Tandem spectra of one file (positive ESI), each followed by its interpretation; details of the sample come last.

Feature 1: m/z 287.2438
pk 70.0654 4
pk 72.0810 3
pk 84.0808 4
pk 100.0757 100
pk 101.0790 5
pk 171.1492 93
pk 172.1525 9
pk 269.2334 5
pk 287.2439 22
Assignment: [M+H]+ of C14H30N4O2, probably N1,N12-Diacetylspermine, CC(=O)NCCCNCCCCNCCCNC(C)=O. Confidence 0.73. Eluted at 0.3 min.
Candidates for C14H30N4O2 [M+H]+, with the chance of each: N1,N12-Diacetylspermine, CC(=O)NCCCNCCCCNCCCNC(C)=O (0.73) | other (0.27)

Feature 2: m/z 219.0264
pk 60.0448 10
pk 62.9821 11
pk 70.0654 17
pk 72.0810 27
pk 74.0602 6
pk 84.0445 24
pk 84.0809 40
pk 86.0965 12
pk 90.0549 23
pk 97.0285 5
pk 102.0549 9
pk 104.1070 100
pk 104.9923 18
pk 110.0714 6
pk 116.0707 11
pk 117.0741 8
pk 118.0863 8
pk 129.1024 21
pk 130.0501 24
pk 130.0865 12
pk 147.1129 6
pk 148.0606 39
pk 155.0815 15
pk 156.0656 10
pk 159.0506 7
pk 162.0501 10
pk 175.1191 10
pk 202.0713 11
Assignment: Small ions: 130.0501 C5H8NO3+, 90.0549 C3H8NO2+, 84.0445 C4H6NO+. Often a marker: 84.0445 (glutamate or glutamine fragment); isomers are possible. Formula: undetermined. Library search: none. Eluted at 0.3 min.

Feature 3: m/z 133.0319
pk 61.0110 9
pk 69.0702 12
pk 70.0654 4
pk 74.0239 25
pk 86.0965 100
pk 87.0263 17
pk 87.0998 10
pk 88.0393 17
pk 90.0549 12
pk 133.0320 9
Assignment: Losses from the precursor: CH2O2 to 87.0263. Small ions: 69.0702 C5H9+. Formula: undetermined. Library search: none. Eluted at 0.3 min.

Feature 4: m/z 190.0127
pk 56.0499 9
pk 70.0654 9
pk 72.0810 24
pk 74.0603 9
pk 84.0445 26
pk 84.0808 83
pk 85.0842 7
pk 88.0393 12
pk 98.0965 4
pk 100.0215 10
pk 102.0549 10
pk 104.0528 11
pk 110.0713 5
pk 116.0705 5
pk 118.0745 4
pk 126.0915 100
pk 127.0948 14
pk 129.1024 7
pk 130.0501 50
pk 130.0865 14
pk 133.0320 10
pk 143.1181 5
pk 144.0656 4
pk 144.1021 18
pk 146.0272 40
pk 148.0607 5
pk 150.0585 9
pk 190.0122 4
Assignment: Formula: undetermined. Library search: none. Eluted at 0.3 min.

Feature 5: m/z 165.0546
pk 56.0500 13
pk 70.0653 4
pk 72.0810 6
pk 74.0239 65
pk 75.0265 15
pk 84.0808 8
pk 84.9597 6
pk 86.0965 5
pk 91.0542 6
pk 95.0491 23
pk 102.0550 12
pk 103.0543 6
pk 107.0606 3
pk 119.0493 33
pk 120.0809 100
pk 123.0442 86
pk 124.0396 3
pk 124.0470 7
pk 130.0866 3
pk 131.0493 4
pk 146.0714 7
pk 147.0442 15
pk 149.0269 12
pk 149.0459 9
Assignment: Losses from the precursor: H2O to 147.0442, C2H2O to 123.0442, CH2O2 to 119.0493. Small ions: 102.0550 C4H8NO2+, 91.0542 C7H7+, 56.0500 C3H6N+. Formula: undetermined. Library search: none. Eluted at 0.3 min.

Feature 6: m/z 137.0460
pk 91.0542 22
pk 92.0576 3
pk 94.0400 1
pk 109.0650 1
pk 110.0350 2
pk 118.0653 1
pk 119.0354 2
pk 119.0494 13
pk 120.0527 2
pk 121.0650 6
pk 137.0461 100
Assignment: Ion formula C5H5N4O+; adduct and structure open. Eluted at 0.3 min.

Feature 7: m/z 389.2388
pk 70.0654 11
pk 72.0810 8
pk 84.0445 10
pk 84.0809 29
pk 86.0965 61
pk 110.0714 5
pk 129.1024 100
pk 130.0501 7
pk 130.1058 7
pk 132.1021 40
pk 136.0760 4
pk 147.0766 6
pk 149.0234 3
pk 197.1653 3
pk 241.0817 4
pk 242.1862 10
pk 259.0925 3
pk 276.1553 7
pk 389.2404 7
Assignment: Main product ions: 129.1024 C6H13N2O+, 86.0965 C5H12N+. [M+H]+ of C17H32N4O6; a weak lead is Lys-Ile-Glu, CCC(C)C(NC(=O)C(N)CCCCN)C(=O)NC(CCC(=O)O)C(=O)O or something close to it. Confidence 0.51. Eluted at 0.3 min.
Candidates for C17H32N4O6 [M+H]+, with the chance of each: Lys-Ile-Glu, CCC(C)C(NC(=O)C(N)CCCCN)C(=O)NC(CCC(=O)O)C(=O)O (0.29) | Lys-Leu-Glu, CC(C)CC(NC(=O)C(N)CCCCN)C(=O)NC(CCC(=O)O)C(=O)O (0.09) | other (0.62)

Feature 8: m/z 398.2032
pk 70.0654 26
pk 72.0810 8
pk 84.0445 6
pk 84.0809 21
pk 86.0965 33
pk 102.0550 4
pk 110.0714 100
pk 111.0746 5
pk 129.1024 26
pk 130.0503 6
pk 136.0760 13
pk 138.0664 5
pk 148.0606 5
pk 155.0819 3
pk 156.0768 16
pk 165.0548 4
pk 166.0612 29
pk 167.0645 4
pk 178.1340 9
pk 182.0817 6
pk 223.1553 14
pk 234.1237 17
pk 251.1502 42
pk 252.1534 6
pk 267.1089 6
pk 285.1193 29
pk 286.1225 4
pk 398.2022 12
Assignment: [M+H]+ of C17H27N5O6; a weak lead is CC(C)CC(NC(=O)C(N)Cc1cnc[nH]1)C(=O)NC(CCC(=O)O)C(=O)O or something close to it. Confidence 0.51. Eluted at 0.3 min.

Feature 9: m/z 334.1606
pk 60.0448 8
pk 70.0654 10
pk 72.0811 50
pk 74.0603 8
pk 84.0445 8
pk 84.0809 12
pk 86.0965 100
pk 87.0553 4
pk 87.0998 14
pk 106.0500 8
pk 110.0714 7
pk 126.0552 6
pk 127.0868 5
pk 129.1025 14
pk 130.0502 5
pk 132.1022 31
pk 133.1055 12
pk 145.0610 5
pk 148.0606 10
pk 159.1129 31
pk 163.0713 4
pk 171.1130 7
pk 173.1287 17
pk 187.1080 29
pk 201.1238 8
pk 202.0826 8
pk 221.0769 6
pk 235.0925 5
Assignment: Ion C13H24N3O7+, likely [M+H]+ of C13H23N3O7; structure open. Likely class: Polypeptides. Confidence 0.95. Eluted at 0.3 min.
Candidates for C13H23N3O7 [M+H]+, with the chance of each: Ile-Ser-Asp, CCC(C)C(N)C(=O)NC(CO)C(=O)NC(CC(=O)O)C(=O)O (0.04) | Ile-Asp-Ser, CCC(C)C(N)C(=O)NC(CC(=O)O)C(=O)NC(CO)C(=O)O (0.03) | Leu-Ser-Asp, CC(C)CC(N)C(=O)NC(CO)C(=O)NC(CC(=O)O)C(=O)O (0.03) | other (0.90)

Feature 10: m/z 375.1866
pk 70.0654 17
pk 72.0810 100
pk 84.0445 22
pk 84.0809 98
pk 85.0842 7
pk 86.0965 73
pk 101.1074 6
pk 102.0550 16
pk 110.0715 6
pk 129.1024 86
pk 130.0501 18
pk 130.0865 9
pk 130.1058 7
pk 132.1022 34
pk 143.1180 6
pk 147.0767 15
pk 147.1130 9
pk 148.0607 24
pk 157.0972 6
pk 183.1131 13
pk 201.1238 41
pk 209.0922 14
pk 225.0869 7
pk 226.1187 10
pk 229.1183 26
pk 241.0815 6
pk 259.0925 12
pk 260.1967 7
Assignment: Ion C15H27N4O7+, likely [M+H]+ of C15H26N4O7; structure open. Confidence 0.82. Eluted at 0.3 min.

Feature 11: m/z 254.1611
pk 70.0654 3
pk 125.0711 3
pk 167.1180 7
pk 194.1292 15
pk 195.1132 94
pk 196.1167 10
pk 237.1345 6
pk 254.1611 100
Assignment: Assigned ions: 237.1345 C11H17N4O2+, 195.1132 C10H15N2O2+, 194.1292 C10H16N3O+, 167.1180 C9H15N2O+. [M+H]+ of C11H19N5O2; a weak lead is Verpacamide A, NC(N)=NCCCC1NC(=O)C2CCCN2C1=O or something close to it. Confidence 0.60. Eluted at 0.4 min.
Candidates for C11H19N5O2 [M+H]+, with the chance of each: Verpacamide A, NC(N)=NCCCC1NC(=O)C2CCCN2C1=O (0.60) | other (0.40)

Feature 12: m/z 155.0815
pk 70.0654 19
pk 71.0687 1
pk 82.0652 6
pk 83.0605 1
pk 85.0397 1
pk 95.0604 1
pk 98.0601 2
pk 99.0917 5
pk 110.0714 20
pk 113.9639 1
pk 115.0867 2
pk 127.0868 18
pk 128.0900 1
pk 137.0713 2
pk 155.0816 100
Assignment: Losses from the precursor: CO to 127.0868. Peaks explained: 127.0868 C6H11N2O+, 99.0917 C5H11N2+, 82.0652 C5H8N+, 70.0654 C4H8N+. Likely Cyclo-prolylglycine, O=C1NCC(=O)N2CCCC12 or a close isomer (C7H10N2O2, [M+H]+). Confidence 0.86. Eluted at 0.4 min.
Candidates for C7H10N2O2 [M+H]+, with the chance of each: Cyclo-prolylglycine, O=C1NCC(=O)N2CCCC12 (0.86) | other (0.14)

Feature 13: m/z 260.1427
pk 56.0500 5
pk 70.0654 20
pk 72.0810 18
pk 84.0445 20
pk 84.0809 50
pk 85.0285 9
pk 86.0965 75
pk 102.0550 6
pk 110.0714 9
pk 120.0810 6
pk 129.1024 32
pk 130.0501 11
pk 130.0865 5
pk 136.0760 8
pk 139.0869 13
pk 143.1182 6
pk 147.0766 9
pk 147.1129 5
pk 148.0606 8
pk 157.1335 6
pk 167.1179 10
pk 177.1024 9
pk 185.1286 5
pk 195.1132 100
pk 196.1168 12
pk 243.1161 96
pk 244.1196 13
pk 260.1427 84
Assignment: Losses from the precursor: NH3 to 243.1161. Ion C11H22N3O2S+, likely [M+H]+ of C11H21N3O2S; structure open. Confidence 0.77. Eluted at 0.4 min.
Candidates for C11H21N3O2S [M+H]+, with the chance of each: CSCCC1NC(=O)C(CCCCN)NC1=O (in silico) (0.10) | other (0.90)

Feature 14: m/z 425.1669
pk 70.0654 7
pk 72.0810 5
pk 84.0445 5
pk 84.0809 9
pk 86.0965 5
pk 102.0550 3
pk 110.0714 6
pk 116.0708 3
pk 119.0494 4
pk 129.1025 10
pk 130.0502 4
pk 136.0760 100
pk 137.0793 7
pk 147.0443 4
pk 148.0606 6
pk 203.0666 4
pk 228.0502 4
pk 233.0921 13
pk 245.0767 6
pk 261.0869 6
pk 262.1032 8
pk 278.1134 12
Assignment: [M+H]+ of C18H24N4O8; a weak lead is Tyr-Asn-Glu, NC(=O)CC(NC(=O)C(N)Cc1ccc(O)cc1)C(=O)NC(CCC(=O)O)C(=O)O or something close to it. Confidence 0.59. Eluted at 0.4 min.
Candidates for C18H24N4O8 [M+H]+, with the chance of each: Tyr-Asn-Glu, NC(=O)CC(NC(=O)C(N)Cc1ccc(O)cc1)C(=O)NC(CCC(=O)O)C(=O)O (0.59) | other (0.41)

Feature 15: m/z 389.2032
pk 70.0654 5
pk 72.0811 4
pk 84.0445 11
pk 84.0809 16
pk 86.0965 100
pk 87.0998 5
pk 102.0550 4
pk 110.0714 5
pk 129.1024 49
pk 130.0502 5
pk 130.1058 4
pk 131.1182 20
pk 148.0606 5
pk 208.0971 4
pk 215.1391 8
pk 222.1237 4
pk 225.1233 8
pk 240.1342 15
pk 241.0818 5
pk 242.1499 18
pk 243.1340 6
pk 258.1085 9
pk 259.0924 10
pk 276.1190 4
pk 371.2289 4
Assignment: Fragment formulas: 131.1182 C6H15N2O+, 129.1024 C6H13N2O+, 86.0965 C5H12N+. [M+H]+ of C16H28N4O7; a weak lead is Leu-Gln-Glu, CC(C)CC(N)C(=O)NC(CCC(N)=O)C(=O)NC(CCC(=O)O)C(=O)O or something close to it. Confidence 0.51. Eluted at 0.5 min.
Candidates for C16H28N4O7 [M+H]+, with the chance of each: Ile-Gln-Glu, CCC(C)C(N)C(=O)NC(CCC(N)=O)C(=O)NC(CCC(=O)O)C(=O)O (0.17) | Leu-Gln-Glu, CC(C)CC(N)C(=O)NC(CCC(N)=O)C(=O)NC(CCC(=O)O)C(=O)O (0.11) | other (0.72)

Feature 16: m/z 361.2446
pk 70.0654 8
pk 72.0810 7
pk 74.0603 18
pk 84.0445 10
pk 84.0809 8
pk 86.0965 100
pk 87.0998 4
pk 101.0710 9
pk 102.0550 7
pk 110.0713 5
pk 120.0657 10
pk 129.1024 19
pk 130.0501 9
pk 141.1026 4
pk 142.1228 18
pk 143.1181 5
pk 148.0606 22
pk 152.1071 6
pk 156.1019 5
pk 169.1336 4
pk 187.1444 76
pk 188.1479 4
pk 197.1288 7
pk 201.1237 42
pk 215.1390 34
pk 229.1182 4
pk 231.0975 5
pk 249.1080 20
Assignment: Ion C16H33N4O5+, likely [M+H]+ of C16H32N4O5; structure open. Likely class: Polypeptides. This scan alone may not settle the call. Confidence 0.93. Eluted at 0.5 min.

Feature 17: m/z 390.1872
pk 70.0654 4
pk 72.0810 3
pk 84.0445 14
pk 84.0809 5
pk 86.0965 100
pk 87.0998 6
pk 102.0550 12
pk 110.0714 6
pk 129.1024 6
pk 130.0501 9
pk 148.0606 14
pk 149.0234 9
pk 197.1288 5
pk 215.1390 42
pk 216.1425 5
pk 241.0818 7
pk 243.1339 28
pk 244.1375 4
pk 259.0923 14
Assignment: Fragments: 215.1390 C10H19N2O3+, 86.0965 C5H12N+. [M+H]+ of C16H27N3O8; a weak lead is Leu-Glu-Glu, CC(C)CC(N)C(=O)NC(CCC(=O)O)C(=O)NC(CCC(=O)O)C(=O)O or something close to it. Confidence 0.52. Eluted at 0.5 min.
Candidates for C16H27N3O8 [M+H]+, with the chance of each: Leu-Glu-Glu, CC(C)CC(N)C(=O)NC(CCC(=O)O)C(=O)NC(CCC(=O)O)C(=O)O (0.40) | Ile-Glu-Glu, CCC(C)C(N)C(=O)NC(CCC(=O)O)C(=O)NC(CCC(=O)O)C(=O)O (0.06) | other (0.54)

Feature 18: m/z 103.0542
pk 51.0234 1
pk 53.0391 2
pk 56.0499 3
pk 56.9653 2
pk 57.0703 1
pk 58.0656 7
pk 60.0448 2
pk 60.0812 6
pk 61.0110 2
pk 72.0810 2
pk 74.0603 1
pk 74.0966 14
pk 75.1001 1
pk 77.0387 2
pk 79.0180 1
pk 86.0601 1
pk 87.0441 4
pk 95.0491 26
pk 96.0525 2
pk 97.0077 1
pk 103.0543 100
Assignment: Ion formula C8H7+; adduct and structure open. This ion alone may not settle the call. Eluted at 0.5 min.

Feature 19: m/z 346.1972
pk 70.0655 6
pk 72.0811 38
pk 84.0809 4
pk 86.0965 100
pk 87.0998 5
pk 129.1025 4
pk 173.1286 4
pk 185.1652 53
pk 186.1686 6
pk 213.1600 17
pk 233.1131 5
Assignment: Ion C15H28N3O6+, likely [M+H]+ of C15H27N3O6; structure open. Confidence 0.98. Eluted at 0.5 min.
Candidates for C15H27N3O6 [M+H]+, with the chance of each: Val-Leu-Asp, CC(C)CC(NC(=O)C(N)C(C)C)C(=O)NC(CC(=O)O)C(=O)O (0.11) | Val-Ile-Asp, CCC(C)C(NC(=O)C(N)C(C)C)C(=O)NC(CC(=O)O)C(=O)O (0.05) | Leu-Val-Asp, CC(C)CC(N)C(=O)NC(C(=O)NC(CC(=O)O)C(=O)O)C(C)C (0.03) | other (0.81)

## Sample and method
Sample origin: Bifidobacterium adolescentis
Instrument: Q Exactive
Preparation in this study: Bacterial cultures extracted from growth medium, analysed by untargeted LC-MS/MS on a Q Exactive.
Run details: treatment: bile acids added; time: 72 h; material: bacterial culture; strain: G000010425 | Bifidobacterium adolescentis L2-32
Data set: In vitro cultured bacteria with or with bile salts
Tags: Bile acids, Mono-culture
